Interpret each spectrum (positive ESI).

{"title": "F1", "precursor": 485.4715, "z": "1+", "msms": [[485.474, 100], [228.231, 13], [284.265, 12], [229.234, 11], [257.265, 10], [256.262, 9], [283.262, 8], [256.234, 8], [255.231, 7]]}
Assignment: Best ion formula, uncertain: C30H62NO3+. What was isolated is the M+1 isotope of that ion. RT 510 s. Collision energy 27.

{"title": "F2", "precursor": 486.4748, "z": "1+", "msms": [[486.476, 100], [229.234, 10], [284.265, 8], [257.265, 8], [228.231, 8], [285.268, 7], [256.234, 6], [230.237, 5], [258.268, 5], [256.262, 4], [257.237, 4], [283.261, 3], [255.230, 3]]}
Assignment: Best ion formula, uncertain: C30H62NO3+. What was isolated is the M+2 isotope of that ion. RT 510 s. Collision energy 27.

{"title": "F3", "precursor": 506.4513, "z": "1+", "msms": [[506.451, 100, "precursor"], [228.231, 42, "C14H30NO+"], [256.262, 30, "C16H34NO+"]]}
Assignment: Best ion formula, uncertain: C30H61NNaO3+. Another ion of the same compound would help confirm this. RT 511 s. Collision energy 27.

{"title": "F4", "precursor": 925.5154, "z": "1+", "msms": [[337.271, 100, "C21H37O3+"], [81.069, 5, "C6H9+"], [95.085, 4, "C7H11+"], [109.100, 3], [97.100, 2]]}
Assignment: [M+H]+ of C45H82O15P2; probably DLCL 36:4, CCCCCC=CC=CCCCCCCCCC(=O)OCC(O)COP(=O)(O)OCC(O)COP(=O)(O)OCC(O)COC(=O)CCCCCCCCC=CC=CCCCCC or a near isomer. Class: Glycerophospholipids. RT 511 s. Collision energy 27.
Structure candidates for C45H82O15P2 [M+H]+, most likely first: DLCL 36:4, CCCCCC=CC=CCCCCCCCCC(=O)OCC(O)COP(=O)(O)OCC(O)COP(=O)(O)OCC(O)COC(=O)CCCCCCCCC=CC=CCCCCC: 0.40; something else: 0.60

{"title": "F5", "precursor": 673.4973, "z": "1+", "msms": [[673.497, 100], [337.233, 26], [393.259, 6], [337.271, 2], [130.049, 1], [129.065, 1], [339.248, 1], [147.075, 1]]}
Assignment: C39H70NaO7+; most likely C39H70O7 as [M+Na]+. No structure assigned. RT 511 s. Collision energy 27.

{"title": "F6", "precursor": 681.5374, "z": "1+", "msms": [[147.075, 100, "C5H11N2O3+"], [129.065, 88, "C5H9N2O2+"], [130.049, 75, "C5H8NO3+"], [261.219, 49, "C18H29O+"], [279.230, 43, "C18H31O2+"], [243.209, 25, "C18H27+"], [84.044, 20, "C4H6NO+"], [296.256, 17, "C18H34NO2+"], [101.070, 16, "C4H9N2O+"], [407.287, 16, "C23H39N2O4+"], [552.328, 15], [390.262, 12], [496.266, 11], [608.392, 10]]}
Assignment: Best ion formula, uncertain: C39H73N2O7+. Class: Carboxylic acids and derivatives. RT 512 s. Collision energy 27.

{"title": "F7", "precursor": 668.5424, "z": "1+", "msms": [[337.271, 100, "C21H37O3+"], [279.230, 27, "C18H31O2+"], [353.266, 25, "C21H37O4+"], [615.494, 23, "C39H67O5+ (2 H2O + NH3 lost)"], [95.085, 9, "C7H11+"], [261.220, 9, "C18H29O+"], [81.069, 6, "C6H9+"], [633.505, 6, "C39H69O6+ (H2O + NH3 lost)"], [109.101, 6, "C8H13+"], [335.256, 5, "C21H35O3+"], [149.132, 5, "C11H17+"], [147.116, 5, "C11H15+"], [371.277, 4, "C21H39O5+"], [163.147, 4, "C12H19+"]]}
Assignment: Best ion formula, uncertain: C39H74NO7+. RT 512 s. Collision energy 27.

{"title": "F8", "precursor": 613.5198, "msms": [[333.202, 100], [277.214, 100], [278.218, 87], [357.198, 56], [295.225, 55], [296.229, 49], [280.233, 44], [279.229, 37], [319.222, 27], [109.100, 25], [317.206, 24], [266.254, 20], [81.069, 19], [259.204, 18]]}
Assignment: C36H70NO6+; most likely C36H66O6 as [M+NH4]+. No structure assigned. What was isolated is the M+1 isotope of that ion. RT 512 s. Collision energy 27.

{"title": "F9", "precursor": 822.5578, "z": "1+", "msms": [[184.072, 100], [639.491, 65], [185.076, 9], [763.482, 9, "C41H73NaO9P+ (C3H9N lost)"], [86.096, 6, "C5H12N+"], [408.779, 6], [786.511, 5], [822.551, 5, "precursor"], [752.780, 5], [146.982, 5], [122.963, 5], [109.037, 4], [90.068, 4]]}
Assignment: Best ion formula, uncertain: C44H82NNaO9P+. Class: Glycerophospholipids. Another ion of the same compound would help confirm this. RT 513 s. Collision energy 27.

{"title": "F10", "precursor": 384.3448, "z": "1+", "msms": [[174.184, 100, "C10H24NO+"], [338.339, 85, "C22H44NO+ (CH2O2 lost)"], [303.302, 43, "C22H39+ (CH7NO3 lost)"], [321.313, 42, "C22H41O+ (CH5NO2 lost)"], [97.101, 31, "C7H13+"], [230.246, 28, "C14H32NO+"], [156.174, 23, "C10H22N+"], [95.085, 21, "C7H11+"], [83.085, 19, "C6H11+"], [135.116, 19, "C10H15+"], [109.101, 18, "C8H13+"], [111.116, 17, "C8H15+"], [202.215, 15, "C12H28NO+"], [149.132, 15, "C11H17+"]]}
Assignment: C23H46NO3+; most likely C23H45NO3 as [M+H]+. No structure assigned. This scan alone may not settle the call. RT 513 s. Collision energy 27.
Structure candidates for C23H45NO3 [M+H]+, most likely first: 23-amino-23-oxotricosanoic acid, NC(=O)CCCCCCCCCCCCCCCCCCCCCC(=O)O: 0.13; something else: 0.87

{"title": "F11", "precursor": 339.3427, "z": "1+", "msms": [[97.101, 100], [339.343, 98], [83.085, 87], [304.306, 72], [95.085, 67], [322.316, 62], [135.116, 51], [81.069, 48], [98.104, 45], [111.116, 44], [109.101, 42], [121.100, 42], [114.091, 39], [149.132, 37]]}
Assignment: Tentatively the lipid FA 22:1 amide (C22H43NO, [M+H]+). What was isolated is the M+1 isotope of that ion. RT 514 s. Collision energy 27.

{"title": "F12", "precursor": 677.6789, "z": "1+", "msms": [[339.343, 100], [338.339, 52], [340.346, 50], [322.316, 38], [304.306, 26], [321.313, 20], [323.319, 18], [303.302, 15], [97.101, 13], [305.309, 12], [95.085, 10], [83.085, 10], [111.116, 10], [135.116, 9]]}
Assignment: Best ion formula, uncertain: C44H87N2O2+. What was isolated is the M+2 isotope of that ion. RT 514 s. Collision energy 27.

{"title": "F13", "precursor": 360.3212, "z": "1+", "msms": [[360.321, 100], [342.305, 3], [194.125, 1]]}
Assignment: Ion formula C22H43NNaO+; adduct and structure open. Another ion of the same compound would help confirm this. RT 514 s. Collision energy 27.

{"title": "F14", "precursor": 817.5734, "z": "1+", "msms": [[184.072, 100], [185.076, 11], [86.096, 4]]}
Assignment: Tentatively the lipid PC 36:3;O2 (C44H82NO10P, [M+H]+). What was isolated is the M+1 isotope of that ion. RT 514 s. Collision energy 27.

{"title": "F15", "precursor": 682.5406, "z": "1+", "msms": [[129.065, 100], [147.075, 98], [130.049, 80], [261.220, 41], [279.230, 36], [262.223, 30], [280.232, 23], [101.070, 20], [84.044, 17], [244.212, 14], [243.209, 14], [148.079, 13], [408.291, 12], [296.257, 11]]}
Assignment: By mass alone: 101.070 C4H9N2O+. RT 514 s. Collision energy 27.

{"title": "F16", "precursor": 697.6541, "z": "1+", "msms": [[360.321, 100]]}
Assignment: Ion formula C44H86N2NaO2+; adduct and structure open. Another ion of the same compound would help confirm this. RT 514 s. Collision energy 27.

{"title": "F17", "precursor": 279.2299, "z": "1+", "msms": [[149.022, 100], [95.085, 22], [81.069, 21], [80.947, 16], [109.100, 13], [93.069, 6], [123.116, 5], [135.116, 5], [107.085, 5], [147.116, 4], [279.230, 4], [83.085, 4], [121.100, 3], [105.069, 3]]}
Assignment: Best ion formula, uncertain: C18H31O2+. Some main peaks are unassigned, so the spectrum may be mixed. RT 515 s. Collision energy 27.

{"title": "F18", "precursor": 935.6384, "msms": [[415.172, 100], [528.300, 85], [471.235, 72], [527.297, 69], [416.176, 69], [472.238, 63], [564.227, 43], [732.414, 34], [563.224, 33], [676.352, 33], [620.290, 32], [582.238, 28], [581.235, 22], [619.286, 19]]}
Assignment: [M+NH4]+ of C56H84O10; best candidate, uncertain: CC(C)(C)c1cc(CCC(=O)OCC(CO)(COC(=O)CCc2cc(C(C)(C)C)c(O)c(C(C)(C)C)c2)COC(=O)CCc2cc(C(C)(C)C)c(O)c(C(C)(C)C)c2)cc(C(C)(C)C)c1O. What was isolated is the M+1 isotope of that ion. RT 515 s. Collision energy 27.

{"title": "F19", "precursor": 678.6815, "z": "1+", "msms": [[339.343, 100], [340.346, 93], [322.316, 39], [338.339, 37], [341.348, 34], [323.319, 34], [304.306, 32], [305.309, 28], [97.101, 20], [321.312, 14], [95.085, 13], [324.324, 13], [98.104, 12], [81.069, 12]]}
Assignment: By mass alone: 97.101 C7H13+. RT 516 s. Collision energy 27.

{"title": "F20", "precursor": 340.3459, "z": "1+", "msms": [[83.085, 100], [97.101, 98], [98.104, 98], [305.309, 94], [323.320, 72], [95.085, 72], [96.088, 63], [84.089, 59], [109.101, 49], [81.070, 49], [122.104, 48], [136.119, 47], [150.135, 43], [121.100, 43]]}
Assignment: Tentatively the lipid FA 22:1 amide (C22H43NO, [M+H]+). What was isolated is the M+2 isotope of that ion. RT 516 s. Collision energy 27.

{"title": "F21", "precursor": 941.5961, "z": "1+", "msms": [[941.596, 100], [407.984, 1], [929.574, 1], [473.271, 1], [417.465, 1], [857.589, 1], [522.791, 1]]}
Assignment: Best ion formula, uncertain: C56H84NaO10+. What was isolated is the M+2 isotope of that ion. RT 517 s. Collision energy 27.

{"title": "F22", "precursor": 707.5526, "z": "1+", "msms": [[147.075, 100, "C5H11N2O3+"], [129.065, 94, "C5H9N2O2+"], [130.049, 75, "C5H8NO3+"], [261.219, 51, "C18H29O+"], [279.230, 42, "C18H31O2+"], [243.209, 20, "C18H27+"], [84.044, 18, "C4H6NO+"], [296.256, 15, "C18H34NO2+"], [390.261, 14, "C23H36NO4+"], [407.287, 14, "C23H39N2O4+"], [101.070, 14, "C4H9N2O+"], [102.054, 11, "C4H8NO2+"], [83.060, 9, "C4H7N2+"], [344.256, 9, "C22H34NO2+"]]}
Assignment: Best ion formula, uncertain: C41H75N2O7+. RT 518 s. Collision energy 27.

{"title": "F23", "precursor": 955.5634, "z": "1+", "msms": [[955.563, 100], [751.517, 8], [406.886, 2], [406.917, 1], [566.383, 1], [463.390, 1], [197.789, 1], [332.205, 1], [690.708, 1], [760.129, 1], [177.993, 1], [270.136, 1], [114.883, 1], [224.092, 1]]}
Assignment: [M+K]+ of C56H84O10; best candidate, uncertain: CC(C)(C)c1cc(CCC(=O)OCC(CO)(COC(=O)CCc2cc(C(C)(C)C)c(O)c(C(C)(C)C)c2)COC(=O)CCc2cc(C(C)(C)C)c(O)c(C(C)(C)C)c2)cc(C(C)(C)C)c1O. Another ion of the same compound would help confirm this. RT 518 s. Collision energy 27.

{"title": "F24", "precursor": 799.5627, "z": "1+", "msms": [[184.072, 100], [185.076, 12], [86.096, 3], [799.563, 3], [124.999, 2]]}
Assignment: Likely the lipid PC 36:4;O (C44H80NO9P, [M+H]+). What was isolated is the M+1 isotope of that ion. RT 518 s. Collision energy 27.

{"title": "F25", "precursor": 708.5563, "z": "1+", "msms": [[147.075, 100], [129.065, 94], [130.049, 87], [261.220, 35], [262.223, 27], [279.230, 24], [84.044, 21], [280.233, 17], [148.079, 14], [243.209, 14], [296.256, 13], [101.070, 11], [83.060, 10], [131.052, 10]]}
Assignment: By mass alone: 101.070 C4H9N2O+. RT 519 s. Collision energy 27.

{"title": "F26", "precursor": 772.5443, "msms": [[184.072, 100, "C5H15NO4P+"], [772.543, 4, "precursor"], [86.096, 3]]}
Assignment: Likely the lipid PC 34:3;O (C42H78NO9P, [M+H]+). RT 520 s. Collision energy 27.

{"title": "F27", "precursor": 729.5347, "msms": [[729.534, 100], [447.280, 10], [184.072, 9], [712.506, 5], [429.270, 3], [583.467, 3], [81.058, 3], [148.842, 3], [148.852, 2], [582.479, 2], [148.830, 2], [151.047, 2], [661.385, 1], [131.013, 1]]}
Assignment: Mass differences fit NH3 to 712.506. RT 520 s. Collision energy 27.

{"title": "F28", "precursor": 934.6342, "z": "1+", "msms": [[415.172, 100, "C23H27O7+"], [527.297, 92, "C31H43O7+"], [471.235, 78], [563.224, 44], [619.286, 31], [581.235, 30, "C32H37O10+"], [675.349, 29], [731.411, 27], [583.359, 14, "C35H51O7+"], [637.297, 11, "C36H45O10+"], [639.422, 10, "C39H59O7+"], [219.173, 8, "C15H23O+"], [787.472, 4], [693.359, 3]]}
Assignment: [M+NH4]+ of C56H84O10; best candidate, uncertain: CC(C)(C)c1cc(CCC(=O)OCC(CO)(COC(=O)CCc2cc(C(C)(C)C)c(O)c(C(C)(C)C)c2)COC(=O)CCc2cc(C(C)(C)C)c(O)c(C(C)(C)C)c2)cc(C(C)(C)C)c1O. RT 520 s. Collision energy 27.
Structure candidates for C56H84O10 [M+NH4]+, most likely first: CC(C)(C)c1cc(CCC(=O)OCC(CO)(COC(=O)CCc2cc(C(C)(C)C)c(O)c(C(C)(C)C)c2)COC(=O)CCc2cc(C(C)(C)C)c(O)c(C(C)(C)C)c2)cc(C(C)(C)C)c1O: 0.70; something else: 0.30

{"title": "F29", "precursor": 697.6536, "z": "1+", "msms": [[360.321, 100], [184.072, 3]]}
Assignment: Best ion formula, uncertain: C44H86N2NaO2+. RT 521 s. Collision energy 27.

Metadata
Source: Helicoverpa armigera
Mass spectrometer: Thermo Fusion Tribrid Orbitrap
Material: whole larvae
Treatment: artificial diet (control)
Medium: artificial diet
Time: mid response (12-24 h)
Method: positive mode
This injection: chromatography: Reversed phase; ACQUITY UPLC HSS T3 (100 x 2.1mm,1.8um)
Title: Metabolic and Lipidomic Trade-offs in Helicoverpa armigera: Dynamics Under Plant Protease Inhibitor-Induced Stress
